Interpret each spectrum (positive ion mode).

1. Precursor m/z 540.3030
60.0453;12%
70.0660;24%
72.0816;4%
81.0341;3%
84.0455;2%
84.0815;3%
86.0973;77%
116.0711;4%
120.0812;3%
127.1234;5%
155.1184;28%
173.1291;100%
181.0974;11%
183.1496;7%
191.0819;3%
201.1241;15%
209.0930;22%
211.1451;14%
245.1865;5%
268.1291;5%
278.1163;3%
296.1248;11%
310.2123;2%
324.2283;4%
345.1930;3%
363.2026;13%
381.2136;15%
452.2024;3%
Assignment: Likely formula C25H41N5O8 ([M+H]+, ion C25H42N5O8+). Estimated probability 0.86. RT 9.0 min.
Peaks: 60.0453 C2H6NO+; 70.0660 C4H8N+; 72.0816 C4H10N+; 86.0973 C5H12N+; 127.1234 C7H15N2+; 155.1184 C8H15N2O+; 173.1291 C8H17N2O2+; 181.0974 C9H13N2O2+; 183.1496 C10H19N2O+; 201.1241 C9H17N2O3+; 209.0930 C10H13N2O3+; 211.1451 C11H19N2O2+; 245.1865 C12H25N2O3+; 296.1248 C13H18N3O5+; 363.2026 C17H31O8+ (C8H11N5 lost); 381.2136 C18H29N4O5+ (C7H13NO3 lost)

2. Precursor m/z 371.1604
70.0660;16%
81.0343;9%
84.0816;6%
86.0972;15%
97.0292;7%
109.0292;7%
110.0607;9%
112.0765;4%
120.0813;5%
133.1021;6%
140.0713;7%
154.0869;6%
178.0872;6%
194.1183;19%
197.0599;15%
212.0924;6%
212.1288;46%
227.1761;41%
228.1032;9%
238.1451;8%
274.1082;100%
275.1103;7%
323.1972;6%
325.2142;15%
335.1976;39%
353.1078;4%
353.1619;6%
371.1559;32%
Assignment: Tentative composition C20H23N2O5+. A better scan would help confirm this. Estimated probability 0.76. RT 9.0 min.
Peaks: 70.0660 C4H8N+; 81.0343 C5H5O+; 84.0816 C5H10N+; 86.0972 C5H12N+; 97.0292 C5H5O2+; 109.0292 C6H5O2+; 110.0607 C6H8NO+; 112.0765 C6H10NO+; 120.0813 C8H10N+; 133.1021 C10H13+; 140.0713 C7H10NO2+; 154.0869 C8H12NO2+; 178.0872 C10H12NO2+ (C10H11NO3 lost); 194.1183 C11H16NO2+ (C9H7NO3 lost); 197.0599 C13H9O2+ (C7H14N2O3 lost); 212.0924 C10H14NO4+ (C10H9NO lost); 212.1288 C11H18NO3+ (C9H5NO2 lost); 228.1032 C14H14NO2+ (C6H9NO3 lost); 274.1082 C15H16NO4+ (C5H7NO lost)

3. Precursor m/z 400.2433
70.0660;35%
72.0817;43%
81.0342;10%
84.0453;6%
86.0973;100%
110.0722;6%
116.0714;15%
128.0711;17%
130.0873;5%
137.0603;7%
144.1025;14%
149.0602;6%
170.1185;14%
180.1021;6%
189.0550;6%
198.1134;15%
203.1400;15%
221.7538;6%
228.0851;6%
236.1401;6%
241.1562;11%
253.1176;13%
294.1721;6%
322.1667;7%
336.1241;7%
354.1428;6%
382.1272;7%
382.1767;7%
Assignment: Tentative composition C19H34N3O6+. Estimated probability 0.56. RT 9.0 min.
Peaks: 70.0660 C4H8N+; 72.0817 C4H10N+; 81.0342 C5H5O+; 84.0453 C4H6NO+; 86.0973 C5H12N+; 110.0722 C5H8N3+; 116.0714 C5H10NO2+; 128.0711 C6H10NO2+; 130.0873 C6H12NO2+; 137.0603 C8H9O2+; 144.1025 C7H14NO2+; 149.0602 C9H9O2+; 170.1185 C9H16NO2+; 180.1021 C10H14NO2+; 189.0550 C11H9O3+; 198.1134 C10H16NO3+; 203.1400 C9H19N2O3+ (C10H15NO3 lost); 236.1401 C12H18N3O2+ (C7H16O4 lost); 241.1562 C12H21N2O3+ (C7H13NO3 lost); 294.1721 C16H24NO4+ (C3H10N2O2 lost); 322.1667 C17H24NO5+ (C2H10N2O lost)

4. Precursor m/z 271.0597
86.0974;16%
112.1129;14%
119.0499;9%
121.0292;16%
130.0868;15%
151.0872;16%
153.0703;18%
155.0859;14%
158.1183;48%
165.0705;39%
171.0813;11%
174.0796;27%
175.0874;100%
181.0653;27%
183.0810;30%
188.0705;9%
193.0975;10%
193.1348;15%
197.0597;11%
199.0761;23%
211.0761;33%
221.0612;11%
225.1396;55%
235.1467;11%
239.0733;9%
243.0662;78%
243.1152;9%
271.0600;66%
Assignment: Losses from the precursor: CO to 243.0662, C2H2O3 to 197.0597. Fragments with one fitting formula: 151.0872 C8H11N2O+, 130.0868 C6H12NO2+, 86.0974 C5H12N+. No confident formula. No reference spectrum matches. RT 9.0 min.

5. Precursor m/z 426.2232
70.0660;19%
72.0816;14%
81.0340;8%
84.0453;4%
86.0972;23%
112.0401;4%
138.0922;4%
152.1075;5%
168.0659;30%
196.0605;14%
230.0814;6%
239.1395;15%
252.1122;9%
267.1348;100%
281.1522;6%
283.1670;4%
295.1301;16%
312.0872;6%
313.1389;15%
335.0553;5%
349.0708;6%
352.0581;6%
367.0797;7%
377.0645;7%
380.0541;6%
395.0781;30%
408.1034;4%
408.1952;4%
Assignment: Fragments with one fitting formula: 86.0972 C5H12N+, 81.0340 C5H5O+, 72.0816 C4H10N+, 70.0660 C4H8N+. Formula candidates: C20H32N3O7+ (59% of fragment height). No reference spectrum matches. RT 8.9 min.

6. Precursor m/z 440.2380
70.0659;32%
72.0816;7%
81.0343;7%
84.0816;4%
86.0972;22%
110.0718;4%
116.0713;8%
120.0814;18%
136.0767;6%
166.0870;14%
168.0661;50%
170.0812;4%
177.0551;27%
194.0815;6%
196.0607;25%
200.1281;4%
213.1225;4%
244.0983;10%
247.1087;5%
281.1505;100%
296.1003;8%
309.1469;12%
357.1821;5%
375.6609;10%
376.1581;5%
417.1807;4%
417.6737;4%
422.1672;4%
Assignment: Fragments with one fitting formula: 168.0661 C8H10NO3+, 136.0767 C8H10NO+, 120.0814 C8H10N+, 116.0713 C5H10NO2+, 86.0972 C5H12N+, 81.0343 C5H5O+, 72.0816 C4H10N+, 70.0659 C4H8N+. No confident formula. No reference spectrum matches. RT 8.9 min.

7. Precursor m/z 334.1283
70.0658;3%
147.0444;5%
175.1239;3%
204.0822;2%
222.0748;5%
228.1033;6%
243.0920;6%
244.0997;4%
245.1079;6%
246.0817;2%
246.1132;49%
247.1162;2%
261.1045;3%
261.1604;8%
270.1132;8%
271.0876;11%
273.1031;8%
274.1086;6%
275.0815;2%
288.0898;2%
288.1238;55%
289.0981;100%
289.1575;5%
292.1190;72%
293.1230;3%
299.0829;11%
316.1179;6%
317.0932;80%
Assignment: Likely formula C17H19NO6 ([M+H]+, ion C17H20NO6+). Much of the strong signal is not assigned to this ion. RT 9.0 min.

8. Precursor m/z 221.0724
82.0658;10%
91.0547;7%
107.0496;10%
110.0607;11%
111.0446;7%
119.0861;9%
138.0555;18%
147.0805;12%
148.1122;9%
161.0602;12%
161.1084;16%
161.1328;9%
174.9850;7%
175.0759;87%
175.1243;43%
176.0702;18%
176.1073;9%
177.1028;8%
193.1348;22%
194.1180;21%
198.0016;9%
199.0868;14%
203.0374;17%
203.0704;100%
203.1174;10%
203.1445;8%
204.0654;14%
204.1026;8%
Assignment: Fragments with one fitting formula: 119.0861 C9H11+, 107.0496 C7H7O+, 91.0547 C7H7+, 82.0658 C5H8N+. No confident formula. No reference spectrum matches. RT 9.0 min.

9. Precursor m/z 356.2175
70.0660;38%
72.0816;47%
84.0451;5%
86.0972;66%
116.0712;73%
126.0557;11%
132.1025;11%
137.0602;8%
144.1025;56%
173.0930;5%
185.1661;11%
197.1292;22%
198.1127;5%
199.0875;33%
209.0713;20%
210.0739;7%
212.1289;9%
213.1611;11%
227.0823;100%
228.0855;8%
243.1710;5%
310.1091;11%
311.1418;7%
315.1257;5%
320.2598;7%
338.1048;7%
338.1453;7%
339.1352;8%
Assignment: Tentative composition C17H30N3O5+. A better scan would help confirm this. Estimated probability 0.83. RT 9.0 min.
Peaks: 70.0660 C4H8N+; 72.0816 C4H10N+; 84.0451 C4H6NO+; 86.0972 C5H12N+; 116.0712 C5H10NO2+; 126.0557 C6H8NO2+; 132.1025 C6H14NO2+; 137.0602 C8H9O2+; 144.1025 C7H14NO2+; 173.0930 C7H13N2O3+ (C10H17NO2 lost); 185.1661 C10H21N2O+ (C7H9NO4 lost); 197.1292 C10H17N2O2+ (C7H13NO3 lost); 198.1127 C10H16NO3+ (C7H14N2O2 lost); 212.1289 C11H18NO3+ (C6H12N2O2 lost); 213.1611 C11H21N2O2+ (C6H9NO3 lost); 243.1710 C12H23N2O3+ (C5H7NO2 lost)

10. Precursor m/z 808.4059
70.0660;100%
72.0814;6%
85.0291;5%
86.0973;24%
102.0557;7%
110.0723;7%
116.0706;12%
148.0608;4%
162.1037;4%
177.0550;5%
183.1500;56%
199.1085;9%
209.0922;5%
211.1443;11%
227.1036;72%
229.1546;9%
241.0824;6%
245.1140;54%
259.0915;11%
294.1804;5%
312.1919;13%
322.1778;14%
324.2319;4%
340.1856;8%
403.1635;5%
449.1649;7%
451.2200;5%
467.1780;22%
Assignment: Likely formula C37H57N7O13 ([M+H]+, ion C37H58N7O13+). Estimated probability 0.87. RT 8.9 min.
Peaks: 70.0660 C4H8N+; 72.0814 C4H10N+; 85.0291 C4H5O2+; 86.0973 C5H12N+; 102.0557 C4H8NO2+; 110.0723 C5H8N3+; 116.0706 C5H10NO2+; 148.0608 C5H10NO4+; 162.1037 C9H12N3+; 177.0550 C10H9O3+; 183.1500 C10H19N2O+; 199.1085 C9H15N2O3+; 209.0922 C10H13N2O3+; 211.1443 C11H19N2O2+; 227.1036 C10H15N2O4+; 241.0824 C10H13N2O5+; 245.1140 C10H17N2O5+; 312.1919 C13H24N6O3+•; 403.1635 C19H23N4O6+; 449.1649 C15H25N6O10+

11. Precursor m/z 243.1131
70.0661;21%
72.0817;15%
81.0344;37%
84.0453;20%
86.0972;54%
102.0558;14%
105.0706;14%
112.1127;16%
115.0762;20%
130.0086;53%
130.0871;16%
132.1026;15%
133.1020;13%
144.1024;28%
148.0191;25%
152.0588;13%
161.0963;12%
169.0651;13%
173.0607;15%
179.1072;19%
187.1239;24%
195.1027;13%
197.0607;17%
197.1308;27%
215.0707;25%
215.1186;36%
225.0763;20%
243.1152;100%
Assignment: Composition C14H15N2O2+; not identified further. This ion alone may not settle the call. Estimated probability 0.94. RT 9.0 min.
Peaks: 70.0661 C4H8N+ (C10H7NO2 lost); 72.0817 C4H10N+ (C10H5NO2 lost); 81.0344 C5H5O+ (C9H10N2O lost); 84.0453 C4H6NO+ (C10H9NO lost); 102.0558 C4H8NO2+ (C10H7N lost); 105.0706 C8H9+ (C6H6N2O2 lost); 115.0762 C6H11O2+ (C8H4N2 lost); 133.1020 C10H13+ (C4H2N2O2 lost); 152.0588 C7H8N2O2+•; 161.0963 C11H13O+ (C3H2N2O lost); 169.0651 C12H9O+ (C2H6N2O lost); 173.0607 C11H9O2+ (C3H6N2 lost); 187.1239 C12H15N2+ (C2O2 lost); 197.0607 C13H9O2+ (CH6N2 lost); 215.1186 C13H15N2O+ (CO lost); 243.1152 C14H15N2O2+ precursor

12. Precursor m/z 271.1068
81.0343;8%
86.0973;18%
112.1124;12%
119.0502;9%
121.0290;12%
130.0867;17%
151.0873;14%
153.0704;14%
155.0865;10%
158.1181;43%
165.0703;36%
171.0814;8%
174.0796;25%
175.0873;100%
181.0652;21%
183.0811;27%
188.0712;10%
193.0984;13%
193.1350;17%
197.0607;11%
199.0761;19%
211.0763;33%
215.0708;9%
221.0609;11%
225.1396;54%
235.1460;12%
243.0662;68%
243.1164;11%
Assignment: Fragments with one fitting formula: 158.1181 C8H16NO2+, 155.0865 C12H11+, 151.0873 C8H11N2O+, 130.0867 C6H12NO2+, 112.1124 C7H14N+, 86.0973 C5H12N+, 81.0343 C5H5O+. No confident formula. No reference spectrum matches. RT 9.0 min.

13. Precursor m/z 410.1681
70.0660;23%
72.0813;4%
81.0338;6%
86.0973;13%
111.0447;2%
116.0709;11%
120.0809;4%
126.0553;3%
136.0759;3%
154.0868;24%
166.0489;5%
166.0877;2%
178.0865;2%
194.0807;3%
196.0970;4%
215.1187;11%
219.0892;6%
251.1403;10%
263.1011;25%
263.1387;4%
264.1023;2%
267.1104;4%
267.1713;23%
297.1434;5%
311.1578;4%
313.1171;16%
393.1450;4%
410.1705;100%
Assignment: Fragments with one fitting formula: 166.0877 C9H12NO2+, 154.0868 C8H12NO2+, 126.0553 C6H8NO2+, 120.0809 C8H10N+, 116.0709 C5H10NO2+, 111.0447 C6H7O2+, 86.0973 C5H12N+, 81.0338 C5H5O+, 72.0813 C4H10N+, 70.0660 C4H8N+. Formula candidates: C15H29N3O8P+ (93% of fragment height); C20H25N3NaO5+ (97% of fragment height). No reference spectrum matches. RT 9.0 min.

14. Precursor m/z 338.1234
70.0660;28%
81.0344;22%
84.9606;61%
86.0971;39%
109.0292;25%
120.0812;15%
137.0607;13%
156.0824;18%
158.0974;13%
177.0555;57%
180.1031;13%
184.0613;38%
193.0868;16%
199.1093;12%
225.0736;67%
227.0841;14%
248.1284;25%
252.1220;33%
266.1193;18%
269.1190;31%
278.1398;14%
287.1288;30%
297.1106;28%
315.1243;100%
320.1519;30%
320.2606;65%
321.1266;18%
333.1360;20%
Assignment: Tentative composition C16H20NO7+. A better scan would help confirm this. RT 8.9 min.

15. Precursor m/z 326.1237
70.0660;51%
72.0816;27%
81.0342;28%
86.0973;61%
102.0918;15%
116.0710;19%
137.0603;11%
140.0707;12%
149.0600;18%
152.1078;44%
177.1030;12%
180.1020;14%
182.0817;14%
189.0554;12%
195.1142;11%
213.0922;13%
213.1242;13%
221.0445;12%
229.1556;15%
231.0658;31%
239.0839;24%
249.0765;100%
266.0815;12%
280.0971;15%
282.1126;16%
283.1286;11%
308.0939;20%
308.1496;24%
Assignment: Formula candidates: C15H20NO7+ (67% of fragment height). Under C15H20NO7+: fragments: 249.0765 C13H13O5+, 231.0658 C13H11O4+, 213.0922 C14H13O2+, 189.0554 C11H9O3+, 182.0817 C9H12NO3+, 180.1020 C10H14NO2+, 152.1078 C9H14NO+, 149.0600 C9H9O2+, 137.0603 C8H9O2+, 81.0342 C5H5O+. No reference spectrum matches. RT 9.0 min.

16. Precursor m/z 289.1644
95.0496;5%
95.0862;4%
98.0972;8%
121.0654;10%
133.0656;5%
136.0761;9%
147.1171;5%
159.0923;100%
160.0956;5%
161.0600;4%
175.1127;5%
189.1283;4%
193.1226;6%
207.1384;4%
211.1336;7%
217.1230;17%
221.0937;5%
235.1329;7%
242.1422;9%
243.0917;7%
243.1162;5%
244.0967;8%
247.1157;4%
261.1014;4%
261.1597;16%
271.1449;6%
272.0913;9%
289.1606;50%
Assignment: Tentative composition C14H25O6+. This spectrum alone may not be enough to confirm it. Much of the strong signal is not assigned to this ion. RT 9.0 min.

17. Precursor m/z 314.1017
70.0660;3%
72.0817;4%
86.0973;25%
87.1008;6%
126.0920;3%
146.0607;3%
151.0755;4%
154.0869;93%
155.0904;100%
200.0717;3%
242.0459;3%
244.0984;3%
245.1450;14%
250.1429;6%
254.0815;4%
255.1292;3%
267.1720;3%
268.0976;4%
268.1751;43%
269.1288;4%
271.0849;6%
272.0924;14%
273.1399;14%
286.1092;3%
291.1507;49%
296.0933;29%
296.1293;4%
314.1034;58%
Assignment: Composition C17H16NO5+; not identified further. This ion alone may not settle the call. RT 9.0 min.

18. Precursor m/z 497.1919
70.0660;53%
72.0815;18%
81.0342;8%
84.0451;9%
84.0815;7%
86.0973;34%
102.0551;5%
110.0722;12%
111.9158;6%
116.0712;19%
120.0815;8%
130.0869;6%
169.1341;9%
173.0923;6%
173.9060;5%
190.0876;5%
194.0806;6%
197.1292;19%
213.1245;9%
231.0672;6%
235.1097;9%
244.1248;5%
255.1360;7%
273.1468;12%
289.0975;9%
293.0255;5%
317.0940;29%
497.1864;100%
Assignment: Formula candidates: C26H29N2O8+ (95% of fragment height). Under C26H29N2O8+: fragments: 317.0940 C19H13N2O3+, 289.0975 C18H13N2O2+, 273.1468 C12H21N2O5+, 255.1360 C12H19N2O4+, 235.1097 C12H15N2O3+, 231.0672 C13H11O4+, 213.1245 C10H17N2O3+, 197.1292 C10H17N2O2+, 190.0876 C11H12NO2+, 173.0923 C7H13N2O3+, 169.1341 C9H17N2O+, 130.0869 C6H12NO2+, 120.0815 C8H10N+, 116.0712 C5H10NO2+, 102.0551 C4H8NO2+, 86.0973 C5H12N+, 84.0815 C5H10N+, 84.0451 C4H6NO+, 81.0342 C5H5O+, 72.0815 C4H10N+, 70.0660 C4H8N+. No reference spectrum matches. RT 9.0 min.

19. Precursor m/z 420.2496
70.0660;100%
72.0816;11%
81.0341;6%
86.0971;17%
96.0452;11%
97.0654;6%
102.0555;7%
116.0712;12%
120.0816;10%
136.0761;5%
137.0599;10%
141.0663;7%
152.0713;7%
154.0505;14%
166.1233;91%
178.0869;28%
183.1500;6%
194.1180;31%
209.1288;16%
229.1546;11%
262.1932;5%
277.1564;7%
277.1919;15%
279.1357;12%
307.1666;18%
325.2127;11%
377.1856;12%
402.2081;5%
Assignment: Fragments with one fitting formula: 166.1233 C10H16NO+, 154.0505 C7H8NO3+, 152.0713 C8H10NO2+, 141.0663 C6H9N2O2+, 136.0761 C8H10NO+, 120.0816 C8H10N+, 116.0712 C5H10NO2+, 102.0555 C4H8NO2+, 97.0654 C6H9O+, 96.0452 C5H6NO+, 86.0971 C5H12N+, 81.0341 C5H5O+, 72.0816 C4H10N+, 70.0660 C4H8N+. Formula candidates: C22H34N3O5+ (92% of fragment height). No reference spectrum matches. RT 8.9 min.

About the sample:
Source given for the study: cereal vinegar sediment (food)
MS platform: Q Exactive HF-X
Sample: extract: 80% methanol; method: positive mode, HSS T3, Q Exactive HF-X; material: cereal vinegar sediment
Data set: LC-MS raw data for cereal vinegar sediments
